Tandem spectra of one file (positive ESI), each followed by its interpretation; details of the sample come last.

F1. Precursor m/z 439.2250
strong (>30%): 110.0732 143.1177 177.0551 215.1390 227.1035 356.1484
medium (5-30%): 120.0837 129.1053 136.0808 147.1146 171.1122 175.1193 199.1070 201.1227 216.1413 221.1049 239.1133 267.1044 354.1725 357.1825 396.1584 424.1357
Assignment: Unassigned. It comes off at 3.8 min.

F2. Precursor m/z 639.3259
strong (>30%): 218.1025 [C9H16NO5+] 251.1424 [C18H19O+] 263.1399 [C14H19N2O3+] 265.1537 [C14H21N2O3+] 295.1673 313.1772 323.1613 331.1851 [C15H27N2O6+]
medium (5-30%): 116.0717 120.0805 [C8H10N+] 236.1135 [C9H18NO6+] 261.1216 [C14H17N2O3+] 269.1486 [C13H21N2O4+] 279.1322 [C14H19N2O4+] 293.1483 [C15H21N2O4+] 296.1715 297.1448 [C14H21N2O5+] 324.1659 341.1699 [C16H25N2O6+] 359.1831 470.2296 [C27H34O7+•] 488.2361 [C25H34N3O7+]
Assignment: Tentative composition C30H47N4O11+. A better scan would help confirm this. Estimated probability 0.63. It comes off at 4.0 min.

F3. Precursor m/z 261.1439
strong (>30%): 84.0450 [C4H6NO+]
medium (5-30%): 84.0805 [C5H10N+] 85.0309 85.0490 86.0620 86.0949 98.0676 100.0407 130.0495 [C5H8NO3+] 142.0484 [C6H8NO3+] 143.0556 146.9391 152.1046 198.1116 [C10H16NO3+ loss of CH5NO2]
weak (<5%): 102.0448 110.0580 130.0820 144.9563 154.0184 175.1216
Assignment: C11H21N2O5+; most likely C11H20N2O5 as [M+H]+. No structure assigned. A better scan would help confirm this. Estimated probability 0.76. It comes off at 2.3 min.

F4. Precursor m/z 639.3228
strong (>30%): 116.0701 [C5H10NO2+] 120.0813 [C8H10N+] 251.1380 [C13H19N2O3+] 263.1373 [C14H19N2O3+] 264.1407 265.1529 [C14H21N2O3+] 279.1322 [C14H19N2O4+] 293.1471 295.1615 [C10H23N4O6+] 313.1753 [C15H25N2O5+] 323.1595 [C16H23N2O5+] 331.1858 [C15H27N2O6+] 341.1697 [C16H25N2O6+]
medium (5-30%): 187.1427 [C9H19N2O2+] 200.0894 [C7H12N4O3+•] 218.1009 [C9H16NO5+] 221.1300 236.1117 [C9H18NO6+] 249.1212 [C13H17N2O3+] 297.1431 [C14H21N2O5+] 349.1945 359.1778
Assignment: Tentative composition C30H47N4O11+. Estimated probability 0.64. It comes off at 4.0 min.
Chance of each structure for C30H46N4O11 [M+H]+: CC(C)CC(NC(=O)C(NCC(=O)C(O)C(O)C(O)CO)C(C)O)C(=O)NC(Cc1ccccc1)C(=O)N1CCCC1C(=O)O (in silico): 0.14; none of these: 0.86

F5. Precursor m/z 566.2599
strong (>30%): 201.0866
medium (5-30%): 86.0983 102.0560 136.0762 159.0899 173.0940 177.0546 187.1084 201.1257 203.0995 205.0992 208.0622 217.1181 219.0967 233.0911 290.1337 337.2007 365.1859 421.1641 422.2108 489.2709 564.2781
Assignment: Fragments with one fitting formula: 136.0762 C8H10NO+. It comes off at 3.7 min.

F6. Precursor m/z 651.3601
strong (>30%): 229.1561 [C14H19N3+•] 264.1218 [C14H18NO4+] 311.1741 [C19H23N2O2+] 339.1693 [C20H23N2O3+] 341.1861 [C20H25N2O3+] 359.1964 [C20H27N2O4+] 369.1772 377.2072 [C20H29N2O5+] 387.1908 [C21H27N2O5+]
medium (5-30%): 86.0978 116.0710 [C5H10NO2+] 212.1288 [C11H18NO3+] 230.1353 282.1341 [C14H20NO5+] 312.1787 323.1720 342.1885 388.1979 405.2017 [C21H29N2O6+] 452.2504 482.2651 [C29H38O6+•] 500.2706 [C24H40N2O9+•]
Assignment: C32H51N4O10+; most likely C32H50N4O10 as [M+H]+. No structure assigned. A better scan would help confirm this. Estimated probability 0.88. It comes off at 4.2 min.
Chance of each structure for C32H50N4O10 [M+H]+: CC(C)CC(NC(=O)C(Cc1ccccc1)NCC(=O)C(O)C(O)C(O)CO)C(=O)NC(CC(C)C)C(=O)N1CCCC1C(=O)O (in silico): 0.14; none of these: 0.86

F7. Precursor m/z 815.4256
strong (>30%): 186.0890 258.1068 286.1388 357.1762 358.1785 371.1960 399.2250 442.2300 470.2640 541.2932 638.3122 726.3824 815.4236 [C34H59N10O13+ precursor]
medium (5-30%): 257.1259 [C11H13N8+] 275.1328 300.1556 353.1781 370.2053 428.2147 655.3544 656.3391 709.3463
Assignment: Tentative composition C34H59N10O13+. Estimated probability 0.69. It comes off at 3.2 min.

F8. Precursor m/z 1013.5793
strong (>30%): 462.2640 463.2675 480.2764 498.2877
medium (5-30%): 217.1172 [C9H17N2O4+] 337.2545 [C21H37OS+] 464.2773 [C29H38NO4+] 481.2755 482.2722 499.2908 500.2880 516.3006 517.2991
weak (<5%): 460.2860 501.3062 538.2711
Assignment: Tentative composition C52H89N2O13S2+. Another ion of the same compound would help confirm this. Estimated probability 0.79. It comes off at 4.6 min.

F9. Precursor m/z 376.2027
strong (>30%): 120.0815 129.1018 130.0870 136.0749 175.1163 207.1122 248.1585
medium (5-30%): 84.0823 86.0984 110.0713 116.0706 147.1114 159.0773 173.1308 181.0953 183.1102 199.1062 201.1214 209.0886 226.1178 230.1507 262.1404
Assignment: Fragments with one fitting formula: 147.1114 C6H15N2O2+, 130.0870 C6H12NO2+, 120.0815 C8H10N+, 116.0706 C5H10NO2+. It comes off at 3.7 min.

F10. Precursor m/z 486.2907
strong (>30%): 120.0819
medium (5-30%): 101.0733 103.0543 [C8H7+] 110.0704 [C5H8N3+] 114.1001 140.0844 158.0938 169.1337 [C9H17N2O+] 171.0753 [C7H11N2O3+] 175.1176 [C6H15N4O2+] 177.0576 177.1017 [C10H13N2O+] 183.1097 [C4H15N4O4+] 187.1069 [C8H15N2O3+] 191.1192 212.1388 [C10H18N3O2+] 215.1401 [C10H19N2O3+] 255.1438 256.1518 288.0841 [C10H14N3O7+] 343.2068 344.2062 [C17H30NO6+]
Assignment: C22H40N5O7+; most likely C22H39N5O7 as [M+H]+. No structure assigned. A better scan would help confirm this. Estimated probability 0.88. It comes off at 3.0 min.
Chance of each structure for C22H39N5O7 [M+H]+: CC(C)CC(N)C(=O)NC(C)C(=O)NC(CO)C(=O)N1CCCC1C(=O)NC(C(=O)O)C(C)C (in silico): 0.07; CC(C)CC(NC(=O)C(C)N)C(=O)NC(CO)C(=O)N1CCCC1C(=O)NC(C(=O)O)C(C)C (in silico): 0.03; none of these: 0.90

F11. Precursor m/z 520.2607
strong (>30%): 102.0555 [C4H8NO2+] 141.0657 [C6H9N2O2+] 215.1381 [C10H19N2O3+] 270.1089 [C11H16N3O5+]
medium (5-30%): 86.0985 87.0554 [C3H7N2O+] 113.0731 129.0680 131.0793 159.0736 197.1251 [C5H17N4O4+] 199.1414 203.0988 212.1032 [C9H14N3O3+] 233.1061 [C16H13N2+] 242.1059 [C14H14N2O2+•] 243.1331 [C11H19N2O4+] 256.0914 [C10H14N3O5+] 259.0958 288.1182 [C11H18N3O6+] 294.1398 [C9H20N5O6+] 312.1537 [C14H22N3O5+]
Assignment: C21H38N5O10+; most likely C21H37N5O10 as [M+H]+. No structure assigned. Estimated probability 0.77. It comes off at 2.6 min.

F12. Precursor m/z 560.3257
strong (>30%): 185.1631 213.1563 215.1362
medium (5-30%): 102.0551 [C4H8NO2+] 106.0499 [C3H8NO3+] 129.1021 [C6H13N2O+] 147.1145 157.1029 167.0804 [C8H11N2O2+] 173.1267 177.0545 [C10H9O3+] 184.1085 [C8H14N3O2+] 185.0899 [C6H11N5O2+•] 197.1301 201.0870 [C8H13N2O4+] 201.1255 216.1404 243.1299 [C6H19N4O6+] 245.0768 [C9H13N2O6+] 311.1275 312.1415 342.1974 [C11H28N5O7+]
Assignment: Tentative composition C25H46N5O9+. The call may need more than this one scan. Estimated probability 0.68. It comes off at 3.6 min.

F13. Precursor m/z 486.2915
strong (>30%): 215.1390 [C10H19N2O3+]
medium (5-30%): 86.0963 [C5H12N+] 102.0554 [C4H8NO2+] 139.0844 143.1230 157.0962 [C7H13N2O2+] 157.1341 [C8H17N2O+] 159.0749 167.0766 185.0934 [C11H11N3+•] 185.1261 186.0962 187.0732 187.1059 196.1416 197.1317 [C15H17+] 213.0860 [C9H13N2O4+] 216.1438 240.0981 [C10H14N3O4+] 258.1457 284.1523 302.1671 [C8H24N5O7+]
Assignment: C22H40N5O7+; most likely C22H39N5O7 as [M+H]+. No structure assigned. A better scan would help confirm this. Estimated probability 0.93. It comes off at 3.1 min.
Chance of each structure for C22H39N5O7 [M+H]+: CC(C)CC(N)C(=O)NC(C)C(=O)NC(CO)C(=O)N1CCCC1C(=O)NC(C(=O)O)C(C)C (in silico): 0.08; CC(C)CC(NC(=O)C(C)N)C(=O)NC(CO)C(=O)N1CCCC1C(=O)NC(C(=O)O)C(C)C (in silico): 0.03; none of these: 0.89

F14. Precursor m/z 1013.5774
strong (>30%): 462.2687 480.2759 498.2863 499.2852 516.2977
medium (5-30%): 204.0856 250.1160 299.1393 [C17H19N2O3+] 337.2488 463.2653 471.3144 481.2830 482.2982 483.3288 485.2930 493.2704 500.2838 517.3044 518.3127 532.2913 604.2551 1013.5851 [C52H89N2O13S2+ precursor]
Assignment: Tentative composition C52H89N2O13S2+. Another ion of the same compound would help confirm this. Estimated probability 0.77. It comes off at 4.6 min.

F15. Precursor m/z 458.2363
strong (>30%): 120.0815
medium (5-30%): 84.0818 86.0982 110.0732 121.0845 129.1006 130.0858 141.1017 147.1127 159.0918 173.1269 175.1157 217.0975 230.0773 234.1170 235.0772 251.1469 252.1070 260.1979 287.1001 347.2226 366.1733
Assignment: Fragments with one fitting formula: 120.0815 C8H10N+. It comes off at 4.3 min.

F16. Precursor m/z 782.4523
strong (>30%): 480.2798 538.2841 [C28H44NO7S+]
medium (5-30%): 355.2655 [C21H39O2S+] 460.2438 462.2706 [C22H40NO9+] 463.2761 478.2657 [C22H40NO10+] 481.2870 482.2758 496.2736 497.2738 498.2866 499.2900 514.2906 516.2995 [C26H46NO7S+] 532.2989 [C30H44O8+•] 533.3140 [C27H49O8S+] 539.2852
weak (<5%): 479.2637 514.2537 536.2656 [C28H42NO7S+]
Assignment: Tentative composition C41H68NO11S+. Estimated probability 0.68. It comes off at 4.2 min.
Chance of each structure for C41H67NO11S [M+H]+: CC(CCC(=O)NCCS(=O)(=O)O)C1CCC2C3C(O)C(O)C4CC(OC5OC6OC7(C)CCC8C(C)CCC(C5C)C68OO7)CCC4(C)C3CCC12C: 0.11; CC(CCC(=O)NCCS(=O)(=O)O)C1CCC2C3C(OC4OC5OC6(C)CCC7C(C)CCC(C4C)C57OO6)CC4CC(O)CCC4(C)C3CC(O)C12C: 0.10; CC(CCC(=O)NCCS(=O)(=O)O)C1CCC2C3C(O)CC4CC(OC5OC6OC7(C)CCC8C(C)CCC(C5C)C68OO7)CCC4(C)C3CC(O)C12C: 0.08; none of these: 0.71

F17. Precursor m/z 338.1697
strong (>30%): 120.0808 [C8H10N+]
medium (5-30%): 103.0561 121.0859 130.0673 133.0542 158.0977 159.0975 162.0563 168.0827 176.1091 221.1187 232.1077 [C12H14N3O2+]
weak (<5%): 84.0804 [C5H10N+] 89.0316 93.0699 [C7H9+] 106.0704 124.0748 [C7H10NO+] 141.0638 177.0979 188.0745 246.0237 320.1543
Assignment: Tentative composition C16H24N3O5+. Estimated probability 0.52. It comes off at 2.5 min.

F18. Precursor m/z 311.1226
strong (>30%): 91.0551 [C7H7+ benzyl/tropylium] 95.0491 [C6H7O+ from *c1ccc(O)cc1] 119.0492 [C8H7O+] 123.0437 [C7H7O2+] 136.0751 [C8H10NO+ tyrosine immonium]
medium (5-30%): 84.0430 [C4H6NO+] 84.0828 94.0636 109.0517 119.0253 130.0815 135.0593 137.0803 147.0442 [C9H7O2+] 149.0198 [C3H5N2O5+] 155.0102 159.0617 165.0540 [C9H9O3+ from *C(Cc1ccc(O)cc1)C(=O)O] 167.9910 175.1206 213.1235 [C10H17N2O3+ loss of C4H2O3] 249.0736 [C13H13O5+ loss of CH6N2O]
Assignment: [M+H]+ of C14H18N2O6, probably Glutamyltyrosine, NC(CCC(=O)NC(Cc1ccc(O)cc1)C(=O)O)C(=O)O. Likely class: Carboxylic acids and derivatives. Estimated probability 0.88. It comes off at 1.3 min.
Chance of each structure for C14H18N2O6 [M+H]+: Glutamyltyrosine, NC(CCC(=O)NC(Cc1ccc(O)cc1)C(=O)O)C(=O)O: 0.88; none of these: 0.12

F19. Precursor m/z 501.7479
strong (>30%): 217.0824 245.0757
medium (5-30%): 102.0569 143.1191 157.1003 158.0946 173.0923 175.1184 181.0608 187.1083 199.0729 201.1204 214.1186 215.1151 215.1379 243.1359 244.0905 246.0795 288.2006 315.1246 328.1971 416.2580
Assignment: Fragments with one fitting formula: 157.1003 C12H13+. It comes off at 3.5 min.

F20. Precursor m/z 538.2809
strong (>30%): 148.0037 175.1192
medium (5-30%): 86.0976 116.0713 [C5H10NO2+] 126.0229 136.0764 [C8H10NO+] 143.1189 155.0862 171.1130 176.1277 [C8H18NO3+] 270.1096 271.1079 272.1196 287.1344 341.1855 369.1726 [C19H29O5S+] 370.1814 [C16H29NNaO7+] 395.2528 411.2470 413.2622 417.2469 [C25H37O3S+] 502.2564
Assignment: Tentative composition C26H45NNaO7S+. Likely class: Steroids and steroid derivatives. Estimated probability 0.80. It comes off at 4.2 min.

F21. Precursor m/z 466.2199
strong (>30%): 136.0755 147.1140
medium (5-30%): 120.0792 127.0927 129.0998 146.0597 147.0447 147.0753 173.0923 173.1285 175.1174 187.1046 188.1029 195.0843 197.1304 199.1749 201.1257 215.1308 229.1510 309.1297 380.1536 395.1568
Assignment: Fragments with one fitting formula: 147.0753 C5H11N2O3+. It comes off at 3.7 min.

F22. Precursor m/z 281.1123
strong (>30%): 103.0543 [C8H7+] 120.0812 [C8H10N+] 136.0646
medium (5-30%): 84.0837 85.0875 91.0551 [C7H7+] 104.0602 112.0541 113.0421 119.0343 [C4H7O4+] 121.0864 125.0612 129.0998 130.0812 135.0526 136.0103 146.0587 [C9H8NO+] 146.0970 [C10H12N+] 154.0502 [C7H8NO3+] 156.0409 166.0831 193.1574
Assignment: Tentative composition C13H17N2O5+. Estimated probability 0.54. It comes off at 2.4 min.
Chance of each structure for C13H16N2O5 [M+H]+: H-phe-asp-oh, NC(Cc1ccccc1)C(=O)NC(CC(=O)O)C(=O)O: 0.34; Asp-Phe, NC(CC(=O)O)C(=O)NC(Cc1ccccc1)C(=O)O: 0.04; none of these: 0.62

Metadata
Species: Mus musculus
Acquired on: maXis
Study design: Antibiotic-treated mice were gavaged with individual bile acids (glycocholic, taurocholic, tyrosocholic, or a phenylalanocholic/leucocholic/tyrosocholic mix) or vehicle. Tissues and blood from many body sites were profiled by LC-MS to map bile acid distribution.
Method: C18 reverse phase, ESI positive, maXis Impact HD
Extract: methanol-water (7:3)
Health: healthy
Background: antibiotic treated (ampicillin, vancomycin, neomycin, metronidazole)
Treatment: gavage of Taurocholic acid
Material: ileum
Dataset: Antibiotic Mice All Tissue
Keywords: Antibiotics, Bile Acids, Mice tissue
